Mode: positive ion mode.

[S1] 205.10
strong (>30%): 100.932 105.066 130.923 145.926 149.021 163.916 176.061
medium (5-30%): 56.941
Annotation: Reads as inorganic or metal-containing ion. A better scan would help confirm this. Confidence 0.78. Retention 20 s.

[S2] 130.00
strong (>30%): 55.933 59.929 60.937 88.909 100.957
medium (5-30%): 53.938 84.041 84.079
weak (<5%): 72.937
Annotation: Reads as inorganic or metal-containing ion. Confidence 0.80. Retention 20 s.

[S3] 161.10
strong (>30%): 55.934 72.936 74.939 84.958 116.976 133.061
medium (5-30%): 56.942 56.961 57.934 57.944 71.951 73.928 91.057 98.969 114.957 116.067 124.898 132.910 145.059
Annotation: Reads as inorganic or metal-containing ion. A better scan would help confirm this. Confidence 0.78. Retention 19 s.

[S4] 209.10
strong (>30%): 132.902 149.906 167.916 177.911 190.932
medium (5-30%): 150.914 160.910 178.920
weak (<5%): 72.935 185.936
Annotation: Reads as inorganic or metal-containing ion. Confidence 0.80. Retention 20 s.

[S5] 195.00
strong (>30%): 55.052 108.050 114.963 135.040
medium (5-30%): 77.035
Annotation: Reads as inorganic or metal-containing ion. A better scan would help confirm this. Confidence 0.78. Retention 20 s.

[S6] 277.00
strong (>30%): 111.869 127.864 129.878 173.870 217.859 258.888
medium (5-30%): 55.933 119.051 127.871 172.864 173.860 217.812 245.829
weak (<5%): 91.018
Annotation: Reads as inorganic or metal-containing ion. Confidence 0.80. Retention 20 s.

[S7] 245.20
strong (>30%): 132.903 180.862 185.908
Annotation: Reads as inorganic or metal-containing ion. A better scan would help confirm this. Confidence 0.78. Retention 20 s.

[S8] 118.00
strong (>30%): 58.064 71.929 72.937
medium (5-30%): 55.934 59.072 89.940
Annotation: Reads as inorganic or metal-containing ion. Confidence 0.80. Retention 20 s.

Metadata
Species: Mus musculus
Mass spectrometer: ABI Sciex 5600 TripleTOF
Genotype: wild type
Treatment: none (chow diet)
Material: serum
This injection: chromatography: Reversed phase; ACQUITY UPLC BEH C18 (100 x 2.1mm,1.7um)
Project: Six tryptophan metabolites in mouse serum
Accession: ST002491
